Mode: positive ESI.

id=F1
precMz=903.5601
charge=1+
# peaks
• (903.560, 39) "C55H75N4O7+ (precursor)"
• (885.550, 100) "C55H73N4O6+ (loss of H2O)"
• (867.541, 3)
• (861.726, 3)
• (857.553, 2)
• (853.524, 23) "C54H69N4O5+ (loss of CH6O2)"
• (825.530, 60) "C53H69N4O4+ (loss of C2H6O3)"
• (809.535, 8)
• (807.520, 4)
• (715.670, 6)
• (701.655, 2)
• (609.270, 5) "C35H37N4O6+"
• (591.259, 15) "C35H35N4O5+"
• (559.232, 4) "C34H31N4O4+"
• (531.238, 9)
• (515.243, 3)
• (503.244, 3)
• (380.351, 2)
ID: C55H75N4O7+; most likely C55H74N4O7 as [M+H]+. No structure assigned. Class: Tetrapyrroles and derivatives. RT = 21.1 min

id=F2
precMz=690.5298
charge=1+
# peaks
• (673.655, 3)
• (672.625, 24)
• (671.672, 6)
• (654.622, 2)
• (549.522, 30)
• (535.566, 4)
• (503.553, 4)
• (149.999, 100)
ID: Likely inorganic or metal-containing ion. A better scan would help confirm this. RT = 21.0 min

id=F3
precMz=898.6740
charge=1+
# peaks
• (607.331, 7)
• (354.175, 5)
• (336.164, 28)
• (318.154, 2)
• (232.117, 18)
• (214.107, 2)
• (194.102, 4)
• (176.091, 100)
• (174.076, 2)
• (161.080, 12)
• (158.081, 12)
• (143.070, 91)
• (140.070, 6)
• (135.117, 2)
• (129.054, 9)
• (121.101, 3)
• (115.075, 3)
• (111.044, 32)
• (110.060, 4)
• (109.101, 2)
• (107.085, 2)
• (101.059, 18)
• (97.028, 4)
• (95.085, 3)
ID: Small ions: 161.080 C7H13O4+, 158.081 C7H12NO3+, 143.070 C7H11O3+, 140.070 C7H10NO2+, 129.054 C6H9O3+, 111.044 C6H7O2+, 101.059 C5H9O2+. RT = 20.7 min

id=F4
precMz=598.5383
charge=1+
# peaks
• (580.528, 100) "C36H70NO4+ (loss of H2O)"
• (562.517, 36) "C36H68NO3+ (loss of 2 H2O)"
• (544.508, 7) "C36H66NO2+ (loss of 3 H2O)"
• (342.299, 4)
• (316.283, 7) "C18H38NO3+"
• (312.289, 3)
• (300.289, 15) "C18H38NO2+"
• (298.273, 45) "C18H36NO2+"
• (294.278, 5) "C19H36NO+"
• (280.262, 72) "C18H34NO+"
• (276.267, 5) "C19H34N+"
• (268.263, 3)
• (263.236, 17) "C18H31O+"
• (262.252, 69) "C18H32N+"
• (250.252, 5) "C17H32N+"
• (245.226, 12) "C18H29+"
• (233.226, 3)
• (149.132, 2)
• (147.117, 3)
• (135.116, 3)
• (133.101, 5) "C10H13+"
• (123.117, 2)
• (121.101, 4) "C9H13+"
• (119.085, 4) "C9H11+"
• (109.101, 4)
• (107.085, 3)
• (97.101, 3)
• (95.085, 5) "C7H11+"
ID: Tentatively the lipid Cer 36:1;O4 (C36H71NO5, [M+H]+). RT = 20.5 min

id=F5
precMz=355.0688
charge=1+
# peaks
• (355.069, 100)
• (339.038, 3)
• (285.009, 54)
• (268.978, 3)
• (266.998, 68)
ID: Likely siloxane background ion. RT = 20.8 min

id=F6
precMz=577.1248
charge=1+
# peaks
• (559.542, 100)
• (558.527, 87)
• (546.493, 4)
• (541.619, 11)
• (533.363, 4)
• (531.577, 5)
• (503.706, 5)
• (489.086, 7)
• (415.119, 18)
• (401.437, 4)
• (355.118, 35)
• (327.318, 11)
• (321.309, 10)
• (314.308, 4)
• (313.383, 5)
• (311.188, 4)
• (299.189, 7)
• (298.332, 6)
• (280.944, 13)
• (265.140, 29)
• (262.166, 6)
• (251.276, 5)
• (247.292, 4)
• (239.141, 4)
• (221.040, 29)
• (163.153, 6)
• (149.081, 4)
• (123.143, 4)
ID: Likely siloxane background ion. A better scan would help confirm this. RT = 21.0 min

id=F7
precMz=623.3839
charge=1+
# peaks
• (606.620, 20)
• (605.710, 6)
• (568.099, 3)
• (567.321, 100) "C37H39N6+ (loss of C4H8)"
• (511.312, 12)
ID: Best ion formula, uncertain: C41H47N6+. RT = 21.1 min

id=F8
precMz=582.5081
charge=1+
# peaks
• (564.533, 100)
• (550.517, 6)
• (547.470, 11) "C35H63O4+ (loss of H2O + NH3)"
• (546.522, 14)
• (539.482, 6)
• (324.325, 7) "C21H42NO+"
• (314.305, 12) "C19H40NO2+"
• (312.288, 5) "C19H38NO2+"
• (311.257, 56) "C19H35O3+"
• (310.309, 10) "C20H40NO+"
• (306.314, 6) "C21H40N+"
• (298.273, 9) "C18H36NO2+"
• (296.293, 24) "C19H38NO+"
• (292.299, 8) "C20H38N+"
• (283.280, 5)
• (282.278, 16) "C18H36NO+"
• (280.263, 8) "C18H34NO+"
• (279.267, 5) "C19H35O+"
• (278.283, 16) "C19H36N+"
• (276.267, 6) "C19H34N+"
• (272.258, 5) "C16H34NO2+"
• (262.252, 7) "C18H32N+"
• (135.116, 6) "C10H15+"
• (123.117, 6) "C9H15+"
• (121.100, 6) "C9H13+"
• (109.101, 8) "C8H13+"
• (97.101, 5) "C7H13+"
• (95.085, 6) "C7H11+"
ID: Composition C35H68NO5+; not identified further. Class: Glycerolipids. RT = 21.1 min

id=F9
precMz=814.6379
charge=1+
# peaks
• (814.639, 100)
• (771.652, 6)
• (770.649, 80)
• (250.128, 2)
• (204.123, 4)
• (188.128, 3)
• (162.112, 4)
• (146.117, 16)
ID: Mass differences fit CO2 to 770.649. Small ions: 146.117 C7H16NO2+. RT = 20.8 min

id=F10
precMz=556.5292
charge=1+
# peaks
• (538.518, 100) "C34H68NO3+ (loss of H2O)"
• (520.507, 13) "C34H66NO2+ (loss of 2 H2O)"
• (311.293, 6) "C20H39O2+"
• (302.304, 2)
• (284.294, 46) "C18H38NO+"
• (276.268, 3)
• (272.258, 17) "C16H34NO2+"
• (266.283, 36) "C18H36N+"
• (254.283, 4) "C17H36N+"
• (254.247, 2)
• (109.101, 3)
• (97.101, 2)
• (95.085, 4) "C7H11+"
ID: Likely the lipid Cer 34:0;O3 (C34H69NO4, [M+H]+). RT = 21.2 min

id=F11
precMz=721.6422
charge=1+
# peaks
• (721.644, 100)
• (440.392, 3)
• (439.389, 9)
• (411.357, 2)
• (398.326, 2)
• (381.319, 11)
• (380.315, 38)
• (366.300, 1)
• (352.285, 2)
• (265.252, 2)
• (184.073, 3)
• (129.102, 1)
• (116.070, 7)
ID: Formula candidates: C44H85N2O5+ 0.52. Under C44H85N2O5+: main product ions: 439.389 C26H51N2O3+, 411.357 C24H47N2O3+, 398.326 C23H44NO4+, 380.315 C23H42NO3+, 352.285 C21H38NO3+, 265.252 C18H33O+, 116.070 C5H10NO2+. RT = 21.2 min

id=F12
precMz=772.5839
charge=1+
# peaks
• (755.679, 2)
• (754.670, 17)
• (753.695, 5)
• (736.767, 3)
• (710.646, 4)
• (593.531, 20)
• (575.542, 18) "C41H69N+•"
• (520.484, 3)
• (519.490, 3)
• (503.538, 2)
• (502.428, 3)
• (501.538, 4) "C36H69+"
• (339.287, 18) "C21H39O3+"
• (311.296, 16)
• (184.038, 100) "C11H6NO2+"
ID: Best ion formula, uncertain: C43H83NO8P+. RT = 20.7 min

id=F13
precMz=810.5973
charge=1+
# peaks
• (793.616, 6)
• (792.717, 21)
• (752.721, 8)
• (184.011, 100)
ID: Best ion formula, uncertain: C46H85NO8P+. A better scan would help confirm this. RT = 20.6 min

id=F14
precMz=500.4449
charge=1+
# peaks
• (483.410, 15)
• (482.408, 100) "C33H54O2+•"
• (465.407, 7) "C33H53O+ (loss of H2O + NH3)"
• (464.433, 6)
• (455.381, 29)
• (447.445, 6)
• (435.428, 3)
• (369.402, 2)
• (290.286, 4)
• (273.286, 6)
• (264.155, 2)
• (263.190, 3)
• (262.227, 2)
• (259.183, 4)
• (255.131, 4)
• (245.236, 3)
• (236.183, 2)
• (233.212, 3)
• (231.165, 7)
• (217.166, 4)
• (205.227, 3)
• (191.091, 10)
• (177.106, 3)
• (175.090, 3)
• (163.155, 6)
• (149.119, 5)
ID: Best ion formula, uncertain: C33H58NO2+. RT = 20.6 min

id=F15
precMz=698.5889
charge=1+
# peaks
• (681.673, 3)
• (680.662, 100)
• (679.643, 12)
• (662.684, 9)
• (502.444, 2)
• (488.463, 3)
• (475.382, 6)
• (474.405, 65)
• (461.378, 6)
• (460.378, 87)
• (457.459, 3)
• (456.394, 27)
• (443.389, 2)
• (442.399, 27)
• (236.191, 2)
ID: Composition C41H80NO7+; not identified further. A better scan would help confirm this. RT = 20.7 min

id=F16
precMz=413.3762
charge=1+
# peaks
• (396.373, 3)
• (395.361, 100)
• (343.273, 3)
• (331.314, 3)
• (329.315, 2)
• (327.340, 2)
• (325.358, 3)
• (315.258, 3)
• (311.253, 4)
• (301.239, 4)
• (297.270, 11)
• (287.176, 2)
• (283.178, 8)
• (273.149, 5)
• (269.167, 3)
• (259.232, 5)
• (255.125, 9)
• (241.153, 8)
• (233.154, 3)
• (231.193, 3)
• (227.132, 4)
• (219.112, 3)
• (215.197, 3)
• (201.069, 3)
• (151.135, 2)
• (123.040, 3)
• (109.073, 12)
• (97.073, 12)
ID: Best ion formula, uncertain: C29H49O+. RT = 20.5 min

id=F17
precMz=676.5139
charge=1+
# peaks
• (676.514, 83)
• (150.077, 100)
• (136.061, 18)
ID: Likely inorganic or metal-containing ion. A better scan would help confirm this. RT = 20.5 min

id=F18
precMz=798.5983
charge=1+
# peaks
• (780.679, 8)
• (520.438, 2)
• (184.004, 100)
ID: Best ion formula, uncertain: C45H85NO8P+. RT = 21.1 min

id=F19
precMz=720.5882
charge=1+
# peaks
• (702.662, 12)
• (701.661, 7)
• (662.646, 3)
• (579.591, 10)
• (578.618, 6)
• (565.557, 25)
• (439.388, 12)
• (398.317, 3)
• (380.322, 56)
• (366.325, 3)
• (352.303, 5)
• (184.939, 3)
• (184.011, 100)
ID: Composition C40H83NO7P+; not identified further. A better scan would help confirm this. RT = 21.1 min

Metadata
Source given for the study: soil microbial community
MS platform: LTQ Orbitrap Velos Pro
Preparation in this study: Soil extracted with MPLEx (chloroform/methanol/water); lipid layer analysed by reversed-phase LC-MS/MS (CSH C18, 34 min gradient) on an LTQ Orbitrap Velos Pro, positive mode, HCD and CID.
Method: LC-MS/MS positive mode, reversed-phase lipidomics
Time: 90 min after wet-up
Treatment: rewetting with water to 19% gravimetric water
Material: arid grassland soil
Title: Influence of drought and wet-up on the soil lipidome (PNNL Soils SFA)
